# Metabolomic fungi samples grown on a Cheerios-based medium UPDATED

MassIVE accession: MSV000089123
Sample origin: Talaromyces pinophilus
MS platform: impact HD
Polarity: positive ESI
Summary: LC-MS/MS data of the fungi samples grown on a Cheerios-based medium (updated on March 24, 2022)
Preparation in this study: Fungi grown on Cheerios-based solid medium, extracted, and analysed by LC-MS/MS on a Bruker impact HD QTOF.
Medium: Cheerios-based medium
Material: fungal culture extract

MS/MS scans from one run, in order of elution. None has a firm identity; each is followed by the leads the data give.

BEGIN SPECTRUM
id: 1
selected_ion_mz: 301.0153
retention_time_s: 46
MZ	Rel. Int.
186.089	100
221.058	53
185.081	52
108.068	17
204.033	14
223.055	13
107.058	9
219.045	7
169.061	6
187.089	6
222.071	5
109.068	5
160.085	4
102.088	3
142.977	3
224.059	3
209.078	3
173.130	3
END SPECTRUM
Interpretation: Candidate ion formulas, none certain: C10H10ClN4O3S+ (63% of fragment height). Precursor loses SO3 to 221.058.

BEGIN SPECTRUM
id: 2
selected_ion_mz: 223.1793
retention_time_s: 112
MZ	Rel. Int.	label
129.137	100
95.048	66	C6H7O+
67.054	32	C5H7+
65.038	11	C5H5+
166.121	9	C10H16NO+
72.081	8	C4H10N+
96.050	7
130.139	5
177.088	4
125.020	3
END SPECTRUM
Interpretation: Ion C13H23N2O+, likely [M+H]+ of C13H22N2O; structure open.
Candidates for C13H22N2O [M+H]+, with the chance of each: Nigragillin, CC=CC=CC(=O)N1CC(C)N(C)CC1C, p=28%; 1-(2,4,6-trimethylpiperazin-1-yl)hexa-2,4-dien-1-one, CC=CC=CC(=O)N1C(C)CN(C)CC1C, p=10%; not listed, p=62%

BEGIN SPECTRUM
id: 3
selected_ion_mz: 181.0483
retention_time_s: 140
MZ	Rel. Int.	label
135.043	100	C8H7O2+
181.048	19	precursor
163.037	16
105.043	12
136.046	10
151.040	9
77.038	7	C6H5+
135.091	6
95.048	6	C6H7O+
67.017	5	C4H3O+
79.054	5	C6H7+
137.058	5	C8H9O2+
125.057	4
107.047	4
108.051	4
83.009	4
110.036	4
123.081	3
97.969	3
140.068	3
81.068	2
119.058	2
121.063	2
174.985	2
140.961	2
179.036	2
END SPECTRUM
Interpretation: Tentative composition C9H9O4+. The call may need more than this one scan.
Candidates for C9H8O4 [M+H]+, with the chance of each: 4-Hydroxyphenylpyruvate, O=C(O)C(=O)Cc1ccc(O)cc1, p=7%; Phenylmalonic acid, O=C(O)C(C(=O)O)c1ccccc1, p=3%; not listed, p=90%

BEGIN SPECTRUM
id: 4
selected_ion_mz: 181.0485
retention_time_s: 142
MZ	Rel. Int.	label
135.043	100	C8H7O2+
163.037	17	C9H7O3+
181.050	16	precursor
136.045	14
107.048	13	C7H7O+
151.039	10
97.967	9
105.046	8
110.033	6
67.018	6	C4H3O+
137.060	4
125.061	4
77.038	4	C6H5+
123.080	4
164.043	4
123.042	4
79.053	3
122.057	3
108.051	3
72.935	2
END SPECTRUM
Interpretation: Tentative composition C9H9O4+. The call may need more than this one scan.
Candidates for C9H8O4 [M+H]+, with the chance of each: 4-Hydroxyphenylpyruvate, O=C(O)C(=O)Cc1ccc(O)cc1, p=7%; Phenylmalonic acid, O=C(O)C(C(=O)O)c1ccccc1, p=3%; not listed, p=90%

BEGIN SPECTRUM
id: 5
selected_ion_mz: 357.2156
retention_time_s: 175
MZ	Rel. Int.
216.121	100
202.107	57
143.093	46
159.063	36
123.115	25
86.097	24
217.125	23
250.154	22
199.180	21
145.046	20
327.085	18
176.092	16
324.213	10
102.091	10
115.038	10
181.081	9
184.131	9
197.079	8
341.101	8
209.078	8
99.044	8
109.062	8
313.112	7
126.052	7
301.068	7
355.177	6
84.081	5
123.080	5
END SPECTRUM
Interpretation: Likely magnesium adduct ion: MgC17H34N2O2Cl+.

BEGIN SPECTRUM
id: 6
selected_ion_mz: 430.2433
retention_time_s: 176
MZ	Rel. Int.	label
216.122	100	C10H18NO4+
159.064	32	C7H11O4+
123.116	15	C9H15+
217.126	12
115.038	11	C5H7O3+
430.245	9	precursor
99.042	7	C5H7O2+
102.090	6	C5H12NO+
242.138	6	C12H20NO4+
176.091	3
84.080	3
81.068	3
END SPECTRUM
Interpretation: [M+H]+ of C21H35NO8, probably COC(=O)CCC(=O)OCCN1C(C)(C)CC(OC(=O)CCC(=O)OC)CC1(C)C. Likely class: Carboxylic acids and derivatives.
Candidates for C21H35NO8 [M+H]+, with the chance of each: COC(=O)CCC(=O)OCCN1C(C)(C)CC(OC(=O)CCC(=O)OC)CC1(C)C, p=78%; not listed, p=22%

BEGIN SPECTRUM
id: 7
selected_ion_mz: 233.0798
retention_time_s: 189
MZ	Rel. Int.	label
177.054	100	C10H9O3+
233.082	29	precursor
205.048	26	C11H9O4+
115.052	15
147.042	12	C9H7O2+
134.034	12
205.087	11
187.076	10
131.082	10
165.061	9
178.056	8
121.063	7	C8H9O+
92.899	7
130.061	7
146.072	7
106.040	6
149.939	6
95.085	6
132.933	6
148.053	6
190.061	6
77.039	5
131.928	5
144.060	5
170.105	5
113.957	5
159.083	5
163.038	5	C9H7O3+
END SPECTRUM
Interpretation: Ion C13H13O4+, likely [M+H]+ of C13H12O4; structure open.

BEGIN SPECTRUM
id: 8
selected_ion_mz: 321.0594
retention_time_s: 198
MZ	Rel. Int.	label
231.064	100	C13H11O4+
303.049	35	C15H11O7+
204.076	28	C12H12O3+•
229.048	24	C13H9O4+
201.053	20	C12H9O3+
203.069	19	C12H11O3+
175.074	17	C11H11O2+
191.033	12	C10H7O4+
232.068	12
213.053	10	C13H9O3+
205.083	10
277.071	8
304.052	8
173.059	7	C11H9O2+
157.062	7
192.039	7
233.078	6	C13H13O4+
257.043	5	C14H9O5+
321.059	5	precursor
219.064	5	C12H11O4+
185.059	5	C12H9O2+
275.055	5	C14H11O6+
189.052	4	C11H9O3+
191.067	4
145.062	4
187.075	4	C12H11O2+
186.066	4
230.058	4
END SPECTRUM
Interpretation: [M+H]+ of C15H12O8; a weak lead is alternarian acid, COc1cc(O)c(C(=O)O)c(-c2c(C)cc(C(=O)O)oc2=O)c1 or something close to it.

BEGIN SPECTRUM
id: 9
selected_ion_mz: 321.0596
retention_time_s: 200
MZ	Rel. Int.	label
231.064	100	C13H11O4+
195.028	28	C9H7O5+
303.049	25	C15H11O7+
204.076	25	C12H12O3+•
203.070	23
175.075	17	C11H11O2+
232.068	14
213.052	14	C13H9O3+
201.054	14	C12H9O3+
229.049	12
277.075	9
173.060	9	C11H9O2+
304.049	8
191.032	7	C10H7O4+
233.075	6
205.085	6	C12H13O3+
157.064	6	C11H9O+
219.028	6	C11H7O5+
257.041	5	C14H9O5+
275.055	5
219.065	5
216.040	5
160.050	5
257.083	4
161.057	4
191.069	4
190.060	4
205.047	3
END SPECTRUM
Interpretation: Ion C15H13O8+, likely [M+H]+ of C15H12O8; structure open.

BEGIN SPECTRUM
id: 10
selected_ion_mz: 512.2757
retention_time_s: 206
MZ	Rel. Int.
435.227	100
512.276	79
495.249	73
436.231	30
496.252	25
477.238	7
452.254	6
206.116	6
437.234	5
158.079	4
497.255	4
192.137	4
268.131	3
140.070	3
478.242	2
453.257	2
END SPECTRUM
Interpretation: Candidate ion formulas, none certain: C26H43NO7P+ (90% of fragment height). Precursor loses NH3 to 495.249.

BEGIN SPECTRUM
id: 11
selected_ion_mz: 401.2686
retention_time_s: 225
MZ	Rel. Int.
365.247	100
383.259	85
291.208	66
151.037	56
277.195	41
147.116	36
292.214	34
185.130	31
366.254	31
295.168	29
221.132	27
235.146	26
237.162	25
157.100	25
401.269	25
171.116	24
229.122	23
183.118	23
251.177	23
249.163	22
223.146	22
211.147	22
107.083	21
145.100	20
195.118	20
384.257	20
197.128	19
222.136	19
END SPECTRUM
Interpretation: Tentative composition C25H37O4+. This scan alone may not settle the call.

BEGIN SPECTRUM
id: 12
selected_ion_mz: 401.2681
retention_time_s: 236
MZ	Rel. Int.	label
401.269	100	precursor
383.259	76
365.248	55
325.215	54	C22H29O2+
225.162	38	C17H21+
353.246	38	C24H33O2+
185.131	37	C14H17+
237.164	35	C18H21+
255.173	35	C18H23O+
171.115	34	C13H15+
291.208	30	C22H27+
157.099	29	C12H13+
197.131	28	C15H17+
159.116	28	C12H15+
251.181	27
211.144	26
209.132	26	C16H17+
309.222	24
183.115	24	C14H15+
223.145	24
173.131	24	C13H17+
121.100	22	C9H13+
297.186	21
145.100	20	C11H13+
119.084	19	C9H11+
327.231	19	C22H31O2+
195.114	19	C15H15+
155.085	18	C12H11+
END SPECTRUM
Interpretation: The ion is C25H37O4+.

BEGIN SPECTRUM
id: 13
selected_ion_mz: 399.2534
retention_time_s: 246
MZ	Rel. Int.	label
369.243	100
297.183	40	C20H25O2+
399.255	36	precursor
223.147	31	C17H19+
171.115	30	C13H15+
325.216	27	C22H29O2+
183.116	27	C14H15+
157.101	26	C12H13+
307.203	23	C22H27O+
381.243	22
295.203	20	C21H27O+
169.099	19	C13H13+
197.132	19	C15H17+
253.159	19
370.249	18
111.080	18	C7H11O+
211.148	18
159.117	17
209.130	16	C16H17+
241.159	15
363.232	15
351.231	15	C24H31O2+
201.125	15	C14H17O+
173.131	15	C13H17+
145.099	14
279.173	14	C20H23O+
185.130	14	C14H17+
199.146	13	C15H19+
END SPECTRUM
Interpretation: The ion is C25H35O4+.

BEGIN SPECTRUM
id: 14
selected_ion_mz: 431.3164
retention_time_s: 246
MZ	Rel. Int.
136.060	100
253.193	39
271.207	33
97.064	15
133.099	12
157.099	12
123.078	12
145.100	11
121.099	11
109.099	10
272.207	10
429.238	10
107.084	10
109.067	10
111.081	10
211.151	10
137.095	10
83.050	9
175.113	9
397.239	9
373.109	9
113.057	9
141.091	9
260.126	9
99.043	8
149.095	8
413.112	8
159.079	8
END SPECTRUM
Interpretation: Tentative composition C27H43O4+. This scan alone may not settle the call.

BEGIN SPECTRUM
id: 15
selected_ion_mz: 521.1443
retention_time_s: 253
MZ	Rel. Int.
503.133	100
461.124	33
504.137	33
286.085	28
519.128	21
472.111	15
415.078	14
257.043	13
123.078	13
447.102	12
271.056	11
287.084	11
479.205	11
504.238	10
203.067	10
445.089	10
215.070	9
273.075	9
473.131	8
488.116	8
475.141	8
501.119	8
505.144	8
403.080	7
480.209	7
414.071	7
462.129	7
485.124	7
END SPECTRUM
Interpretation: Candidate ion formulas, none certain: C29H21N4O6+ (84% of fragment height). Precursor loses H2O to 503.133, C2H4O2 to 461.124.

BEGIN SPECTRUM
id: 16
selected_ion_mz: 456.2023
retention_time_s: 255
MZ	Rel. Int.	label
330.096	100	C17H16NO6+
412.212	87
302.100	37	C16H16NO5+
274.105	36	C15H16NO4+
456.201	34	precursor
286.107	26	C16H16NO4+
413.215	23
329.090	20
394.203	19
273.099	17	C15H15NO4+•
331.101	16
368.185	13	C22H26NO4+
386.197	13
246.073	12	C13H12NO4+
414.192	11
288.087	11
314.103	10
286.070	9	C15H12NO5+
260.090	8	C14H14NO4+
357.084	8
428.210	8
209.078	7	C11H13O4+
301.093	7
287.112	7
224.070	6	C14H10NO2+
350.178	6
395.206	6
438.193	5
END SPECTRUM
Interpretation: Ion C25H30NO7+, likely [M+H]+ of C25H29NO7; structure open.
Candidates for C25H29NO7 [M+H]+, with the chance of each: CCCCCCCC(=O)C1=C2C=C3C=C(C=CC(=O)O)N(CCO)C=C3C(=O)C2(C)OC1=O (in silico), p=13%; not listed, p=87%

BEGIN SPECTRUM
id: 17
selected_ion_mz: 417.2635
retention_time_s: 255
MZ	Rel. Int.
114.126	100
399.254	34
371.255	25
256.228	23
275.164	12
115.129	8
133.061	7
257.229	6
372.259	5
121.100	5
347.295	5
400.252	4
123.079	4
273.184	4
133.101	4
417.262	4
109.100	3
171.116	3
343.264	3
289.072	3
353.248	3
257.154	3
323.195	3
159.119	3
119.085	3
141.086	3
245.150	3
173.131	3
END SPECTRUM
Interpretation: Precursor loses CH2O2 to 371.255. By mass alone: 121.100 C9H13+, 114.126 C7H16N+.

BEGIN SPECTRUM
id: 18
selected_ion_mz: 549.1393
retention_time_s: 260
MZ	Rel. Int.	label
261.075	100	C14H13O5+
247.059	38	C13H11O5+
233.080	32	C13H13O4+
243.065	30	C14H11O4+
215.069	29	C13H11O3+
517.112	14	C28H21O10+
439.081	14	C26H15O7+
262.077	13
549.138	13	precursor
429.097	12
457.091	10	C26H17O8+
217.048	10	C12H9O4+
411.086	9
229.048	7	C13H9O4+
285.075	6	C16H13O5+
248.062	6
489.116	6	C27H21O9+
244.067	5
216.072	5
267.065	5	C16H11O4+
177.054	4	C10H9O3+
383.091	4	C24H15O5+
234.084	4
401.104	4
205.085	4
205.048	4
518.115	4
273.076	4
END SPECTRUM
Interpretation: Ion C29H25O11+, likely [M+H]+ of C29H24O11; structure open.
Candidates for C29H24O11 [M+H]+, with the chance of each: Talaromycesone A, COC12c3c(C)cc(O)c4c(=O)oc(O)c(c34)CC1C13COC(=O)c4c(O)cc(C)c(c41)C(=O)C2C3OC(C)=O, p=44%; COC12c3c(C)cc(O)c4c3C(=C(O)C1C13COC(=O)c5c(O)cc(C)c(c51)C(=O)C2C3OC(C)=O)COC4=O, p=14%; not listed, p=42%

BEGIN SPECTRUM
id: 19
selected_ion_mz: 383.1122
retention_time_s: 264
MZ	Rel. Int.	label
151.038	100	C8H7O3+
215.069	60	C13H11O3+
233.079	20	C13H13O4+
187.074	13	C12H11O2+
190.062	9
152.042	9
216.073	8
191.069	7	C11H11O3+
173.058	2
234.083	2
END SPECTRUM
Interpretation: Tentatively mitorubrin, CC=CC1=CC2=CC(=O)C(C)(OC(=O)c3c(C)cc(O)cc3O)C(=O)C2=CO1 (C21H18O7, [M+H]+).
Candidates, with the chance of each: mitorubrin, CC=CC1=CC2=CC(=O)C(C)(OC(=O)c3c(C)cc(O)cc3O)C(=O)C2=CO1 as [M+H]+, p=55%; Purpurquinone C, CC=CC1=CC2=CC(=O)C(C)(OC(=O)c3c(C)cc(O)cc3O)C(=O)C2(O)CO1 as [M+H-H2O]+, p=3%; Talaraculone F, Cc1cc(O)cc(O)c1C(=O)OC1C2=COC(C=CCO)=CC2=CC(=O)C1(C)O as [M+H-H2O]+, p=3%; not listed, p=39%
